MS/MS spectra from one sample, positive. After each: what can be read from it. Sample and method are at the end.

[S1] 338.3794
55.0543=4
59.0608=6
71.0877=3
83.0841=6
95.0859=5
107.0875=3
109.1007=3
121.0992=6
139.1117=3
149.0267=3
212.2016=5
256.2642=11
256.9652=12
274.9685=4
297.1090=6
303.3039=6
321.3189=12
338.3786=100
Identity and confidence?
By mass alone: 109.1007 C8H13+, 95.0859 C7H11+, 59.0608 C2H7N2+, 55.0543 C4H7+. No formula scored well. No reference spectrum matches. Elutes at 292 s.

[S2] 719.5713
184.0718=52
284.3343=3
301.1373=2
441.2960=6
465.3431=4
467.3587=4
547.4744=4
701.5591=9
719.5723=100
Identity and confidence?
Ion C39H80N2O7P+, likely [M+H]+ of C39H79N2O7P; structure open. Confidence 0.94. Elutes at 292 s.
Fragment ions: 184.0718 C5H15NO4P+; 441.2960 C21H46O7P+; 465.3431 C23H50N2O5P+; 467.3587 C23H52N2O5P+; 701.5591 C39H78N2O6P+ (loss of H2O); 719.5723 C39H80N2O7P+ (precursor)

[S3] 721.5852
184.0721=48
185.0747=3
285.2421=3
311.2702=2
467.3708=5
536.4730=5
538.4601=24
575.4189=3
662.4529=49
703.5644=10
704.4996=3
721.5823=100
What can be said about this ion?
Ion formula probably C39H82N2O7P+. Confidence 0.52. Elutes at 292 s.
Fragment ions: 184.0721 C5H15NO4P+; 285.2421 C17H33O3+; 538.4601 C29H65NO5P+; 721.5823 C39H82N2O7P+ (precursor)

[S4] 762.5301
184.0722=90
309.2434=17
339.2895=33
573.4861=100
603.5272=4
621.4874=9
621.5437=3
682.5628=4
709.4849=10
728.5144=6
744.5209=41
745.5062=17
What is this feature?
Ion formula probably C40H77NO10P+. Confidence 0.56. Elutes at 295 s.
Fragment ions: 184.0722 C5H15NO4P+; 309.2434 C19H33O3+; 339.2895 C21H39O3+; 573.4861 C37H65O4+; 744.5209 C40H75NO9P+ (loss of H2O)

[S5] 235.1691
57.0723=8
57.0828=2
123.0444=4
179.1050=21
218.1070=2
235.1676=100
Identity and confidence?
Ion formula probably C15H23O2+. This spectrum alone may not be enough to confirm it. Elutes at 296 s.

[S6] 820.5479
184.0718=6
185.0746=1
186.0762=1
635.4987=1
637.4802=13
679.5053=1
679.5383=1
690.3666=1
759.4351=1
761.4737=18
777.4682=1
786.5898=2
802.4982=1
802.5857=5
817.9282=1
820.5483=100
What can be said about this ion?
Ion C44H80NNaO9P+, likely [M+Na]+ of C44H80NO9P; structure open. Likely class: Glycerophospholipids. A better scan would help confirm this. Confidence 0.88. Elutes at 298 s.
Fragment ions: 761.4737 C41H71NaO9P+ (loss of C3H9N); 820.5483 C44H80NNaO9P+ (precursor)

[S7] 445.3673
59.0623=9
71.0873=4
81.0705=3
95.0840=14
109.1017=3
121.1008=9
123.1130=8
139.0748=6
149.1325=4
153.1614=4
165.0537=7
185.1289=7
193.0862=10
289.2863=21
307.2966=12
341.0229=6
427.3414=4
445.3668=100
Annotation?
Ion formula probably C29H49O3+. Elutes at 305 s.

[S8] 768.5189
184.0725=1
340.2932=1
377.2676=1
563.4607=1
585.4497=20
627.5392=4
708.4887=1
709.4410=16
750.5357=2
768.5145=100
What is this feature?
Ion C40H76NNaO9P+, likely [M+Na]+ of C40H76NO9P; structure open. Likely class: Glycerophospholipids. Confidence 0.78. Elutes at 306 s.
Fragment ions: 709.4410 C37H67NaO9P+ (loss of C3H9N); 768.5145 C40H76NNaO9P+ (precursor)

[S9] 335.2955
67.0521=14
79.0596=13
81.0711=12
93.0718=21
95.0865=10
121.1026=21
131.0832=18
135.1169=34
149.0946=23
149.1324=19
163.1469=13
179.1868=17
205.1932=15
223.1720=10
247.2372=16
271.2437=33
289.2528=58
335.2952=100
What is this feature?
Ion formula probably C22H39O2+. A better scan would help confirm this. Elutes at 307 s.

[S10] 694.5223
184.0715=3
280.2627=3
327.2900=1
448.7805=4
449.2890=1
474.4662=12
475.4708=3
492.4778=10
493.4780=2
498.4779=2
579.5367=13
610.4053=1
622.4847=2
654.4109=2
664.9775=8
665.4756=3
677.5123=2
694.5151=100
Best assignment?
Ranked ion formulas (unconfirmed): C40H73NO6P+ (74% of fragment height). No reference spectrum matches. Elutes at 310 s.

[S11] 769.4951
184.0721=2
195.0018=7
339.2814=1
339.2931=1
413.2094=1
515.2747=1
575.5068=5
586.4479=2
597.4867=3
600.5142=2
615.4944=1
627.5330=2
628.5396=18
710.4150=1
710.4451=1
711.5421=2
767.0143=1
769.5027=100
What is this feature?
Ion formula probably C40H75NaO10P+. Elutes at 326 s.
Fragment ions: 184.0721 C9H12O4+•; 195.0018 C3H9NaO6P+; 627.5330 C39H72NaO4+; 769.5027 C40H75NaO10P+ (precursor)

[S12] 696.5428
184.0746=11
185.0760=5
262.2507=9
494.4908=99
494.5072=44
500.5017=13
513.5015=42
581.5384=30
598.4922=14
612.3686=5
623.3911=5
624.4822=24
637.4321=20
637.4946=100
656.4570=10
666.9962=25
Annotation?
Ranked ion formulas (unconfirmed): C40H74NO8+ (75% of fragment height). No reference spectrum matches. Elutes at 327 s.

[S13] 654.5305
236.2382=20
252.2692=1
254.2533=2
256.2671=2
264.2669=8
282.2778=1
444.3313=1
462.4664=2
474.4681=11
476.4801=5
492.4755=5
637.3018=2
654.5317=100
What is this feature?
Tentatively the lipid HexCer 32:1;O2 (C38H73NO8, [M+H-H2O]+). Confidence 0.65. Elutes at 330 s.
Fragment ions: 236.2382 C16H30N+; 252.2692 C17H34N+; 264.2669 C18H34N+; 282.2778 C18H36NO+; 462.4664 C31H60NO+; 474.4681 C32H60NO+; 476.4801 C32H62NO+; 492.4755 C32H62NO2+; 654.5317 C38H72NO7+ (precursor)

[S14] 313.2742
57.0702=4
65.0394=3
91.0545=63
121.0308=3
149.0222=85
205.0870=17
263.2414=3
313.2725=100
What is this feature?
Ion formula C19H37O3+; adduct and structure open. Elutes at 332 s.

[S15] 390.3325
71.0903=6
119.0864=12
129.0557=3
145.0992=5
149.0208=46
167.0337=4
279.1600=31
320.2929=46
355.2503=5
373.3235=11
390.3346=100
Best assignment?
Ion formula C23H45NNaO2+; adduct and structure open. This ion alone may not settle the call. Elutes at 335 s.

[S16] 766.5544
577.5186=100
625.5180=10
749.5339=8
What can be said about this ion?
Ion C40H81NO10P+, likely [M+NH4]+ of C40H77O10P; structure open. Likely class: Glycerophospholipids. Confidence 0.87. Elutes at 353 s.
Fragment ions: 577.5186 C37H69O4+; 625.5180 C34H74O7P+; 749.5339 C40H78O10P+ (loss of NH3)

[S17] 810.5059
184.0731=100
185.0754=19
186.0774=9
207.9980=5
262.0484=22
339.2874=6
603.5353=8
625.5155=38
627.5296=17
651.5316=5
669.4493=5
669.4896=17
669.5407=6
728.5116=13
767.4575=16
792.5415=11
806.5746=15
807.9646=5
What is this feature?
Ion formula probably C45H74NNaO8P+. Likely class: Glycerophospholipids. This ion alone may not settle the call. Confidence 0.88. Elutes at 364 s.
Fragment ions: 207.9980 C3H8NNaO6P+; 767.4575 C43H69NaO8P+ (loss of C2H5N)

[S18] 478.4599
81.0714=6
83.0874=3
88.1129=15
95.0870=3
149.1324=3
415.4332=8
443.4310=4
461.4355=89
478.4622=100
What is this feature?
Ranked ion formulas (unconfirmed): C31H60NO2+ (57% of fragment height). Assuming C31H60NO2+: peaks explained: 461.4355 C31H57O2+, 88.1129 C5H14N+. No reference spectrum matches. Elutes at 365 s.

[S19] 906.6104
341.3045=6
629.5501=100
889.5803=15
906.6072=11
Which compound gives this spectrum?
Tentatively the lipid PI 38:3 (C47H85O13P, [M+NH4]+). Confidence 0.50. Elutes at 380 s.
Fragment ions: 341.3045 C21H41O3+; 629.5501 C41H73O4+; 889.5803 C47H86O13P+ (loss of NH3); 906.6072 C47H89NO13P+ (precursor)

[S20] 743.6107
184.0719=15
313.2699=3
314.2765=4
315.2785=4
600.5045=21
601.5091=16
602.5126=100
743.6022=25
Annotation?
Tentatively the lipid SM 37:2;O2 (C42H83N2O6P, [M+H]+). A better scan would help confirm this. Confidence 0.61. Elutes at 381 s.
Fragment ions: 184.0719 C5H15NO4P+; 743.6022 C42H84N2O6P+ (precursor)

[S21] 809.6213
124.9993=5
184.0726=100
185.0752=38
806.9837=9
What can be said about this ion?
Ion formula probably C47H87NO7P+. Elutes at 385 s.

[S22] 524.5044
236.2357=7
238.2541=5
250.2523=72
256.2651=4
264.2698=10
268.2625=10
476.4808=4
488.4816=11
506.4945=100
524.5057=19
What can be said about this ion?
Tentatively the lipid Cer 33:1;O2 (C33H65NO3, [M+H]+). Confidence 0.52. Elutes at 393 s.
Fragment ions: 236.2357 C16H30N+; 238.2541 C16H32N+; 250.2523 C17H32N+; 264.2698 C18H34N+; 268.2625 C17H34NO+; 476.4808 C32H62NO+ (loss of CH4O2); 488.4816 C33H62NO+ (loss of 2 H2O); 506.4945 C33H64NO2+ (loss of H2O); 524.5057 C33H66NO3+ (precursor)

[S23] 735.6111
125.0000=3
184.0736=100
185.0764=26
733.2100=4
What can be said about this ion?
Ranked ion formulas (unconfirmed): C40H83N2O9+ (76% of fragment height). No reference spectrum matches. Elutes at 401 s.

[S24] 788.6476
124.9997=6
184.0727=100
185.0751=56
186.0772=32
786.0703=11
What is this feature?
Probably PC O-37:1, C45H90NO7P, as [M+H]+. A better scan would help confirm this. Confidence 0.81. Elutes at 413 s.
Fragment ions: 124.9997 C2H6O4P+; 184.0727 C5H15NO4P+

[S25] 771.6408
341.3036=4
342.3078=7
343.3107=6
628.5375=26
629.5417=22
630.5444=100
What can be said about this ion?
Tentatively the lipid SM 39:2;O2 (C44H87N2O6P, [M+H]+). Confidence 0.65. Elutes at 419 s.

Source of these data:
Sample origin: Homo sapiens
Dose: 200 uM
Strain: Huh7 Lok cell line
Treatment: oleic acid
Material: cells
Method: QTOF positive mode
Time: 24 h
Genotype: empty vector
Medium: delipidated serum DMEM
Project: Metabolomics Workbench ST000685 - GNPS - Lipidomics analysis for human liver cell lines
